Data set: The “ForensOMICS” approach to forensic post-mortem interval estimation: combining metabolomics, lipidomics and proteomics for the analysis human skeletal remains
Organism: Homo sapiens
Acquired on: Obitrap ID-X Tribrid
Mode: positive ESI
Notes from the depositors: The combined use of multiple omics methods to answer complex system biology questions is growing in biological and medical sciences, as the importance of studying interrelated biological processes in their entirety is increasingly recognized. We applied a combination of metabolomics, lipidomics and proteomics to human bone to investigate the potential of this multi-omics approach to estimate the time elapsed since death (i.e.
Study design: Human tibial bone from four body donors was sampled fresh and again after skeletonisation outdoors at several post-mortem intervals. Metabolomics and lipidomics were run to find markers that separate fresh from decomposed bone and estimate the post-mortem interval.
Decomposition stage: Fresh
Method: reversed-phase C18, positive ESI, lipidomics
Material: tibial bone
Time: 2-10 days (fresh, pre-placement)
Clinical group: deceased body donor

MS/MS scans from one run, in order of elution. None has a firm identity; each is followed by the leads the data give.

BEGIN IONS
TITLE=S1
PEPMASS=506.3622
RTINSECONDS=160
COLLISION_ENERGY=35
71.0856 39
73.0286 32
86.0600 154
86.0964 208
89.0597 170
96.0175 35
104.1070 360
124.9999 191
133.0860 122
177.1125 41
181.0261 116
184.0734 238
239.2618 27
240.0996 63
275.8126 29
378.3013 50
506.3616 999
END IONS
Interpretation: Likely the lipid LPC O-18:2 (C26H52NO6P, [M+H]+). Estimated probability 0.72. The spectrum may be mixed.
Peak formulas, by exact mass: 506.3616: precursor | 378.3013: C23H40NO3+ | 240.0996: C8H19NO5P+ | 184.0734: C5H15NO4P+ | 181.0261: C5H10O5P+ | 124.9999: C2H6O4P+ | 104.1070: C5H14NO+ | 86.0964: C5H12N+ | 86.0600: C4H8NO+ | 73.0286: C3H5O2+ | 71.0856: C5H11+

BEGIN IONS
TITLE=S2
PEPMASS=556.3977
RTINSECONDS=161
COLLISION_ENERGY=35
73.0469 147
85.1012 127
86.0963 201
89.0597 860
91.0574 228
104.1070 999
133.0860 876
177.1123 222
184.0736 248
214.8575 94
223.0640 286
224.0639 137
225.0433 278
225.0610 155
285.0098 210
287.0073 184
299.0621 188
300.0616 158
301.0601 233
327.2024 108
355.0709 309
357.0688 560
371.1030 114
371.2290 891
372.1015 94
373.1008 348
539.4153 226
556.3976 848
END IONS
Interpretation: Fragments with one fitting formula: 104.1070 C5H14NO+, 89.0597 C4H9O2+, 86.0963 C5H12N+, 85.1012 C6H13+. Often a marker: 104.1070 (choline), 89.0597 (polyethylene glycol unit); isomers are possible. No confident formula. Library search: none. The spectrum may be mixed.

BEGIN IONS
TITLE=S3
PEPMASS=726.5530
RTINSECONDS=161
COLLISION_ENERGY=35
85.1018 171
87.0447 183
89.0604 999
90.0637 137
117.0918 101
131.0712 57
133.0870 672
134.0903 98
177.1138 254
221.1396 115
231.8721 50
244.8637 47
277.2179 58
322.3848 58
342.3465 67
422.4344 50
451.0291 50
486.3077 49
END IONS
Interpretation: Fragments with one fitting formula: 89.0604 C4H9O2+, 87.0447 C4H7O2+, 85.1018 C6H13+. Often a marker: 89.0604 (polyethylene glycol unit); isomers are possible. No confident formula. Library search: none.

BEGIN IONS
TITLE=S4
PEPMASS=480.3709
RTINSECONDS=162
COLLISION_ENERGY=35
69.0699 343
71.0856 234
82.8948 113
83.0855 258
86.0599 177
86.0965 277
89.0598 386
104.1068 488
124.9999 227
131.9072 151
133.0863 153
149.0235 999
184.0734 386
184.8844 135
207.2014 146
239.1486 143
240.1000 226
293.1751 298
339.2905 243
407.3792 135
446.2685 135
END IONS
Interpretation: Fragments with one fitting formula: 104.1068 C5H14NO+, 89.0598 C4H9O2+, 86.0965 C5H12N+, 86.0599 C4H8NO+, 83.0855 C6H11+, 71.0856 C5H11+, 69.0699 C5H9+. Often a marker: 104.1068 (choline), 89.0598 (polyethylene glycol unit); isomers are possible. No confident formula. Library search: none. The spectrum may be mixed.

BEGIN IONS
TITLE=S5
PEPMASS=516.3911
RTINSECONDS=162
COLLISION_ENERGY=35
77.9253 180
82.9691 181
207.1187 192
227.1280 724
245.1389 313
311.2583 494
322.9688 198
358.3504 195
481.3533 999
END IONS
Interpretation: Tentative composition C28H54NO7+.
Peak formulas, by exact mass: 481.3533: C28H49O6+ | 311.2583: C19H35O3+ | 245.1389: C12H21O5+ | 227.1280: C12H19O4+

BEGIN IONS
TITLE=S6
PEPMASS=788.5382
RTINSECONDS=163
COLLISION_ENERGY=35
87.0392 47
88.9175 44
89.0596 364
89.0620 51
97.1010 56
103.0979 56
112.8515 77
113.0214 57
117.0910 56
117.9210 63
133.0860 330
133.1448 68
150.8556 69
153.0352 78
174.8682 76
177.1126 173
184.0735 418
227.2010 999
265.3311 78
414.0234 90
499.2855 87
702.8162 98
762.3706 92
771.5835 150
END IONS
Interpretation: Fragments with one fitting formula: 133.1448 C5H17N4+, 117.0910 C6H13O2+, 103.0979 C3H11N4+, 97.1010 C7H13+, 89.0596 C4H9O2+. Often a marker: 89.0596 (polyethylene glycol unit); isomers are possible. No confident formula. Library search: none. The spectrum may be mixed.

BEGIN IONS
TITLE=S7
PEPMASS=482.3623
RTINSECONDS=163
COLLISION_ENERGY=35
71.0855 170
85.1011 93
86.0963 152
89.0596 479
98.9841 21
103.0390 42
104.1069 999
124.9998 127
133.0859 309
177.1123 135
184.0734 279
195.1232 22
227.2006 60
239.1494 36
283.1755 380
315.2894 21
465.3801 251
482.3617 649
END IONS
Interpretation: Ion C24H53NO6P+, likely [M+H]+ of C24H52NO6P; structure open. Likely class: Glycerophospholipids. Estimated probability 0.92. The spectrum may be mixed.
Peak formulas, by exact mass: 482.3617: precursor | 227.2006: C14H27O2+ | 184.0734: C5H15NO4P+ | 124.9998: C2H6O4P+ | 104.1069: C5H14NO+ | 103.0390: C4H7O3+ | 86.0963: C5H12N+ | 85.1011: C6H13+ | 71.0855: C5H11+

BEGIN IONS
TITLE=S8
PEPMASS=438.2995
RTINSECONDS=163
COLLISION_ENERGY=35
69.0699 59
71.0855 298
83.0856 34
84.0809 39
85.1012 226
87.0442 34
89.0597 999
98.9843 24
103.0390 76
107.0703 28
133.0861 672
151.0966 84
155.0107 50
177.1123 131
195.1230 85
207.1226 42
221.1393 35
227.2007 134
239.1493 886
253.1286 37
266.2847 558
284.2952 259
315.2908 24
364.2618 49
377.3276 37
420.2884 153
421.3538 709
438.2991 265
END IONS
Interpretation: Tentative composition C21H45NO6P+. Estimated probability 0.53. The spectrum may be mixed.
Peak formulas, by exact mass: 438.2991: precursor | 420.2884: C21H43NO5P+ | 364.2618: C18H39NO4P+ | 284.2952: C18H38NO+ | 266.2847: C18H36N+ | 227.2007: C14H27O2+ | 155.0107: C3H8O5P+ | 103.0390: C4H7O3+ | 85.1012: C6H13+ | 71.0855: C5H11+ | 69.0699: C5H9+

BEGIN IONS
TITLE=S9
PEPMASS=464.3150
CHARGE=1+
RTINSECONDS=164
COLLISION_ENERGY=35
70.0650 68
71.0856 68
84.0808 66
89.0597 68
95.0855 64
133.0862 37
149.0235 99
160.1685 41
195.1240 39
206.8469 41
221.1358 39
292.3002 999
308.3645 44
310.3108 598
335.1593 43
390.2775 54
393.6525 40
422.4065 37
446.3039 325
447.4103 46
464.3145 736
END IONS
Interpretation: Likely the lipid LPE O-18:2 (C23H46NO6P, [M+H]+). Estimated probability 0.79.
Peak formulas, by exact mass: 464.3145: precursor | 446.3039: C23H45NO5P+ | 390.2775: C20H41NO4P+ | 310.3108: C20H40NO+ | 292.3002: C20H38N+ | 149.0235: C8H5O3+ | 95.0855: C7H11+ | 84.0808: C5H10N+ | 71.0856: C5H11+ | 70.0650: C4H8N+

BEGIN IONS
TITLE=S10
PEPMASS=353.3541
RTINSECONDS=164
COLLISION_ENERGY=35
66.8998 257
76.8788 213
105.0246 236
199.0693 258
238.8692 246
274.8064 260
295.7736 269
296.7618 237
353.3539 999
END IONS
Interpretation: Tentative composition C22H45N2O+. This scan alone may not settle the call. Some main peaks are unassigned, so the spectrum may be mixed.

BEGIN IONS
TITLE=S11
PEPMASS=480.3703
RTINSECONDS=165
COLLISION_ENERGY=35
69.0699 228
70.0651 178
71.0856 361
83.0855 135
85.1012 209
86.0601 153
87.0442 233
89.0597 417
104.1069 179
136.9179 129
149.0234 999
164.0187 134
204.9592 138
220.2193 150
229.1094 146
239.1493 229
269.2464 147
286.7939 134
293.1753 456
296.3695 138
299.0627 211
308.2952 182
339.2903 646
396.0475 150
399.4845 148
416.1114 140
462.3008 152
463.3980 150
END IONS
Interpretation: Tentative composition C28H50NO5+. Estimated probability 0.52. The spectrum may be mixed.
Peak formulas, by exact mass: 339.2903: C21H39O3+ | 308.2952: C20H38NO+ | 293.1753: C17H25O4+ | 229.1094: C14H15NO2+• | 149.0234: C8H5O3+ | 104.1069: C5H14NO+ | 87.0442: C4H7O2+ | 86.0601: C4H8NO+ | 85.1012: C6H13+ | 83.0855: C6H11+ | 71.0856: C5H11+ | 70.0651: C4H8N+ | 69.0699: C5H9+

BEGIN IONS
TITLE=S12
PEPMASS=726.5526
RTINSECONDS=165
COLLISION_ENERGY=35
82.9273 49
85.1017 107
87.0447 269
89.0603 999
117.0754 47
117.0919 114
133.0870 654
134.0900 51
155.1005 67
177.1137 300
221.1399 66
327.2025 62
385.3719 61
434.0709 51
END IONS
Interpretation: Fragments with one fitting formula: 89.0603 C4H9O2+, 87.0447 C4H7O2+, 85.1017 C6H13+. Often a marker: 89.0603 (polyethylene glycol unit); isomers are possible. No confident formula. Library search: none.

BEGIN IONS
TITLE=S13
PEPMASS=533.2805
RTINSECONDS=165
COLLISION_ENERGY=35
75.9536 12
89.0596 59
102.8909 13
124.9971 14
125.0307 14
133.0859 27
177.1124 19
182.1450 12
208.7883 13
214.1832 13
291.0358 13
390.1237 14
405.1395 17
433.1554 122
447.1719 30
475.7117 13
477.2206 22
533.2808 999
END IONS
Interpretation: Ion C35H37N2O3+, likely [M+H]+ of C35H36N2O3; structure open. Likely class: Benzopyrans. Estimated probability 0.86.
Ranked candidates for C35H36N2O3 [M+H]+: 2-Anilino-3-methyl-6-(dibutylamino)fluoran, CCCCN(CCCC)c1ccc2c(c1)Oc1cc(C)c(Nc3ccccc3)cc1C21OC(=O)c2ccccc21: 0.30 | CCCCCCN(CC)c1ccc2c(c1)Oc1cc(C)c(Nc3ccccc3)cc1C21OC(=O)c2ccccc21: 0.10 | CCCCN(CCCC)c1ccc2c(c1)Oc1cc(Nc3ccccc3)c(C)cc1C21OC(=O)c2ccccc21: 0.04 | CCCCN(CCCC)c1ccc2c(c1)C1(OC(=O)c3ccccc31)c1cc(Nc3ccccc3)c(C)cc1O2: 0.04 | not listed: 0.52
Peak formulas, by exact mass: 533.2808: precursor | 447.1719: C29H23N2O3+ | 433.1554: C28H21N2O3+ | 390.1237: C27H18O3+•

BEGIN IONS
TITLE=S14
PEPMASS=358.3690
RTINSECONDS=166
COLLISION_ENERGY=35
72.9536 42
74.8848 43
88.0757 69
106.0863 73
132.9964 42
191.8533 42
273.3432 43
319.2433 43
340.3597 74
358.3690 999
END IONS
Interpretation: Tentative composition C22H48NO2+.

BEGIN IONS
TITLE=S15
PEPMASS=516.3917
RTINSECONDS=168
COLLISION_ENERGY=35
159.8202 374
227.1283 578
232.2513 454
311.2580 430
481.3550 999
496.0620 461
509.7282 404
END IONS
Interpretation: Tentative composition C28H54NO7+. This scan alone may not settle the call.

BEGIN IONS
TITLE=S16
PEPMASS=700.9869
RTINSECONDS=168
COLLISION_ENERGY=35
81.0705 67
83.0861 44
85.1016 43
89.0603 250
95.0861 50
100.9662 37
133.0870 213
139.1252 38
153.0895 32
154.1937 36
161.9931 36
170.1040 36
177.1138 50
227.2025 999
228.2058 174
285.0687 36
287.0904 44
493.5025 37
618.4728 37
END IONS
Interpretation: Fragments with one fitting formula: 95.0861 C7H11+, 89.0603 C4H9O2+, 81.0705 C6H9+. Often a marker: 89.0603 (polyethylene glycol unit); isomers are possible. No confident formula. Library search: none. The spectrum may be mixed.

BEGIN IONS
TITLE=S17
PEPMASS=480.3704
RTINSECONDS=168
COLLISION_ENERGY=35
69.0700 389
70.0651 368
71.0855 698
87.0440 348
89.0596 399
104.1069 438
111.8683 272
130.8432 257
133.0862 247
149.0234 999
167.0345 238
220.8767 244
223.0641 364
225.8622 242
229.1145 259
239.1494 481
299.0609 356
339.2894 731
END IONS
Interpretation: Tentative composition C28H50NO5+. This scan alone may not settle the call. Estimated probability 0.74. The spectrum may be mixed.
Peak formulas, by exact mass: 339.2894: C21H39O3+ | 167.0345: C8H7O4+ | 149.0234: C8H5O3+ | 87.0440: C4H7O2+ | 71.0855: C5H11+ | 69.0700: C5H9+

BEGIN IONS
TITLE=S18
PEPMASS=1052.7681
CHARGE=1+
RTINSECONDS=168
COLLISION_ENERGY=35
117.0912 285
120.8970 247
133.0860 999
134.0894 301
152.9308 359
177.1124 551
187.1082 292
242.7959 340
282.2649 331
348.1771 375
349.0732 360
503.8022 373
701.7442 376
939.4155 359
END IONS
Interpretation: Fragments with one fitting formula: 117.0912 C6H13O2+. No confident formula. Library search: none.

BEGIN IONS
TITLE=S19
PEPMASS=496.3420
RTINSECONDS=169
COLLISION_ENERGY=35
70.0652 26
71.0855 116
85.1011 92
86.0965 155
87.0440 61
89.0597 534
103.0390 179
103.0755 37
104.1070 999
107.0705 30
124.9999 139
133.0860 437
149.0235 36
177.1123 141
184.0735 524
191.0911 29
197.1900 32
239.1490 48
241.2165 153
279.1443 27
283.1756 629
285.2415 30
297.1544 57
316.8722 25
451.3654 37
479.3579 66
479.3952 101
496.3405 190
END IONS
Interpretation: Fragments with one fitting formula: 104.1070 C5H14NO+, 103.0390 C4H7O3+, 89.0597 C4H9O2+, 87.0440 C4H7O2+, 86.0965 C5H12N+, 85.1011 C6H13+, 71.0855 C5H11+. Often a marker: 104.1070 (choline), 89.0597 (polyethylene glycol unit); isomers are possible. No confident formula. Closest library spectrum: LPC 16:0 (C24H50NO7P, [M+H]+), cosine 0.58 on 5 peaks; too weak to name it. The spectrum may be mixed.
